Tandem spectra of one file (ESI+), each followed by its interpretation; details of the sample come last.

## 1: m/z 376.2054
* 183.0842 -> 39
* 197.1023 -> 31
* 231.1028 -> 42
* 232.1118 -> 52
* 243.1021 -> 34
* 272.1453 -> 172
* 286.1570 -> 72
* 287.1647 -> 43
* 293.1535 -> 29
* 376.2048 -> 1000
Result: Tentative formulas, best first: C20H30N3O2S+ 0.08. Elutes at 7.3 min.

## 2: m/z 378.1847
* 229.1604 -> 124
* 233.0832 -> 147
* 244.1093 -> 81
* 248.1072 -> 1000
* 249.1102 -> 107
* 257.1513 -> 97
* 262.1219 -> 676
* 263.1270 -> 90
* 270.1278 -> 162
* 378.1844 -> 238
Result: Tentative formulas, best first: C19H28N3O3S+ 0.30. Elutes at 7.6 min.

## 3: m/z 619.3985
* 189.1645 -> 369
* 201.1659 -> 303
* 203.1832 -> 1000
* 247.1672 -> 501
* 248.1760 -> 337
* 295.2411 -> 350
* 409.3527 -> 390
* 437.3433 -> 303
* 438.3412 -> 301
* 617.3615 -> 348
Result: Best ion formula, uncertain: C39H55O6+. This scan alone may not settle the call. Elutes at 7.6 min.

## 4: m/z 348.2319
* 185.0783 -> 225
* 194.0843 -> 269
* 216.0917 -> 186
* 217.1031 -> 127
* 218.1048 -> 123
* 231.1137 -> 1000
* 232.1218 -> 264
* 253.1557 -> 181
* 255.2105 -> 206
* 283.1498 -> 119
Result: Best ion formula, uncertain: C24H30NO+. This scan alone may not settle the call. Some main peaks are unassigned, so the spectrum may be mixed. Elutes at 7.7 min.

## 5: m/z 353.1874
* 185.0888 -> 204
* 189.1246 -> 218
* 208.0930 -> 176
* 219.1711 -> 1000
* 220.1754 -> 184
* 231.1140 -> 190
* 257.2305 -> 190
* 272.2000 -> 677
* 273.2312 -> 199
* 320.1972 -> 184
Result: Best ion formula, uncertain: C24H26NaO+. This ion alone may not settle the call. Some main peaks are unassigned, so the spectrum may be mixed. Elutes at 7.7 min.

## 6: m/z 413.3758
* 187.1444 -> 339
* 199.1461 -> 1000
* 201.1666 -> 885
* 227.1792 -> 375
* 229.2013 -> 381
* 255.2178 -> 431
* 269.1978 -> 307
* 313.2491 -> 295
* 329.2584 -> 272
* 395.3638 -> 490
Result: Ion formula C29H49O+; adduct and structure open. This scan alone may not settle the call. Elutes at 8.2 min.

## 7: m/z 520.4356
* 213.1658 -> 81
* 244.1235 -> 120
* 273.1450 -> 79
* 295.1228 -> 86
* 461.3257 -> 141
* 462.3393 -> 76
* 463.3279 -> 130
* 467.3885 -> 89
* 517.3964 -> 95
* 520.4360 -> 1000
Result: Best ion formula, uncertain: C32H58NO4+. Elutes at 8.2 min.

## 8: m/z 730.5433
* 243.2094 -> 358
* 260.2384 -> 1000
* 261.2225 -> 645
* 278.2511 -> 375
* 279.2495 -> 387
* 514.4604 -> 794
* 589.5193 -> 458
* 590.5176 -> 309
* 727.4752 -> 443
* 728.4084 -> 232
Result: Best ion formula, uncertain: C40H76NO10+. This scan alone may not settle the call. Elutes at 8.6 min.

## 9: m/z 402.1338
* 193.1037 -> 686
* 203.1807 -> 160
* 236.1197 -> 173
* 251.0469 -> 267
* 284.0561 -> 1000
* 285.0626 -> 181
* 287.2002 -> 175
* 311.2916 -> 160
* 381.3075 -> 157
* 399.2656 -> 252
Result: Best ion formula, uncertain: C25H24NS2+. This ion alone may not settle the call. Some main peaks are unassigned, so the spectrum may be mixed. Elutes at 8.6 min.

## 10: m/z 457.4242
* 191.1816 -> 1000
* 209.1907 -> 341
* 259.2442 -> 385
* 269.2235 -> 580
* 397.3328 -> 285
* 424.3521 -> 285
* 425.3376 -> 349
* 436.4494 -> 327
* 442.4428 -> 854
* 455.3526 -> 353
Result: Best ion formula, uncertain: C28H57O4+. This scan alone may not settle the call. Some main peaks are unassigned, so the spectrum may be mixed. Elutes at 9.0 min.

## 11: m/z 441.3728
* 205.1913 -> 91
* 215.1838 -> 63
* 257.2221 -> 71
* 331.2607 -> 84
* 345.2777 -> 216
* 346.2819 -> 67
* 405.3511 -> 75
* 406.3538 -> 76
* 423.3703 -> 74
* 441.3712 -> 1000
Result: Best ion formula, uncertain: C30H49O2+. Elutes at 9.1 min.

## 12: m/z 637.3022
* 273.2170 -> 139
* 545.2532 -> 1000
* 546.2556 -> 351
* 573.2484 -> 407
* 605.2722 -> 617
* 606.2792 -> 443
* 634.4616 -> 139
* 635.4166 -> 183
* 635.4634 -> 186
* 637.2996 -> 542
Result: Best ion formula, uncertain: C37H41N4O6+. Elutes at 9.1 min.

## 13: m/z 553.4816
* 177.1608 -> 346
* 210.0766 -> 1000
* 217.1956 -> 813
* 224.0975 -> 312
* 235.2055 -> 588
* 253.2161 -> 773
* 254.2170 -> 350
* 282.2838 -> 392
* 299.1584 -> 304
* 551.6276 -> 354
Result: Best ion formula, uncertain: C34H65O5+. Some main peaks are unassigned, so the spectrum may be mixed. Elutes at 9.7 min.

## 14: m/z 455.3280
* 175.0150 -> 1000 (C6H8O4P+)
* 180.0943 -> 66
* 220.1397 -> 55
* 287.2409 -> 88
* 290.2012 -> 294
* 292.2159 -> 110
* 350.3365 -> 82
* 421.4361 -> 59
* 424.3537 -> 246
* 455.3338 -> 196
Result: Best ion formula, uncertain: C26H48O4P+. Elutes at 9.8 min.
Ranked candidates for C26H47O4P [M+H]+: bis(8-methylnonyl) phenyl phosphate, CC(C)CCCCCCCOP(=O)(OCCCCCCCC(C)C)Oc1ccccc1: 29%; didecyl phenyl phosphate, CCCCCCCCCCOP(=O)(OCCCCCCCCCC)Oc1ccccc1: 5%; dodecyl octyl phenyl phosphate, CCCCCCCCCCCCOP(=O)(OCCCCCCCC)Oc1ccccc1: 4%; (4-hydroxyphenyl) bis(8-methylnonyl) phosphite, CC(C)CCCCCCCOP(OCCCCCCCC(C)C)Oc1ccc(O)cc1: 3%; not listed: 59%

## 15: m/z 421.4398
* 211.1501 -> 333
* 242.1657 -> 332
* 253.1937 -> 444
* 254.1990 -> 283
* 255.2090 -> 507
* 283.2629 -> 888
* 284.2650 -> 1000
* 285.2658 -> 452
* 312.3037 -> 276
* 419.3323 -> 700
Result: No confident match or formula. Elutes at 9.9 min.

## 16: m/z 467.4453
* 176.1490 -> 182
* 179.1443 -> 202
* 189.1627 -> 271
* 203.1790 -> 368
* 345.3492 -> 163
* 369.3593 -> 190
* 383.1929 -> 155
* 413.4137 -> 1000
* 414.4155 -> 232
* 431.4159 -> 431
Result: Best ion formula, uncertain: C30H59O3+. Some main peaks are unassigned, so the spectrum may be mixed. Elutes at 10.3 min.

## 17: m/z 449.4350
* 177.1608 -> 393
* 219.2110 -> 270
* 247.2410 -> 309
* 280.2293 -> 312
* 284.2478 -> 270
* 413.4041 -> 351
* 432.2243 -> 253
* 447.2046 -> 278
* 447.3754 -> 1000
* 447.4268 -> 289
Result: Best ion formula, uncertain: C30H57O2+. This ion alone may not settle the call. Some main peaks are unassigned, so the spectrum may be mixed. Elutes at 10.3 min.

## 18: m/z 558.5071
* 191.1803 -> 138
* 193.1957 -> 291 (C14H25+)
* 217.1947 -> 698 (C16H25+)
* 218.1969 -> 175
* 235.2061 -> 1000 (C16H27O+)
* 236.2095 -> 232
* 253.2193 -> 258
* 267.2298 -> 102
* 282.2802 -> 178 (C18H36NO+)
* 520.5163 -> 121
Result: Best ion formula, uncertain: C33H68NO5+. This scan alone may not settle the call. Elutes at 10.4 min.

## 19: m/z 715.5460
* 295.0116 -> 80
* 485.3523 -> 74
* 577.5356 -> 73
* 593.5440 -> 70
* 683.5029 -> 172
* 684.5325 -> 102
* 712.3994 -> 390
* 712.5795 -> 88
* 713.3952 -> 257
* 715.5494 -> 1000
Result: Best ion formula, uncertain: C42H76NaO7+. This ion alone may not settle the call. Elutes at 11.9 min.

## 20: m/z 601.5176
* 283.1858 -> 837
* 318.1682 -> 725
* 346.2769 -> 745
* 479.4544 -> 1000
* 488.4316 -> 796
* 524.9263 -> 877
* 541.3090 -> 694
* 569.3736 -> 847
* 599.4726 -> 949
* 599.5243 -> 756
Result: Best ion formula, uncertain: C37H70NaO4+. This ion alone may not settle the call. Some main peaks are unassigned, so the spectrum may be mixed. Elutes at 11.9 min.

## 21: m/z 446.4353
* 243.1033 -> 68
* 315.1522 -> 84
* 342.2015 -> 75
* 376.3503 -> 61
* 399.2332 -> 70
* 428.4234 -> 1000 (C30H54N+ loss of H2O)
* 429.3439 -> 62
* 429.4381 -> 196
* 444.4243 -> 77
* 444.4547 -> 140
Result: Best ion formula, uncertain: C30H56NO+. Elutes at 11.9 min.
Ranked candidates for C30H55NO [M+H]+: 18-(2-isocyanoundecoxy)octadeca-6,9-diene, [C-]#[N+]C(CCCCCCCCC)COCCCCCCCCC=CCC=CCCCCC: 11%; not listed: 89%

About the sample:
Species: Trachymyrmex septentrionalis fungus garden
MS platform: maXis
Material: fungus garden
Method: C18 reversed phase, ESI, maXis Q-TOF
Extract: dichloromethane/methanol
Title: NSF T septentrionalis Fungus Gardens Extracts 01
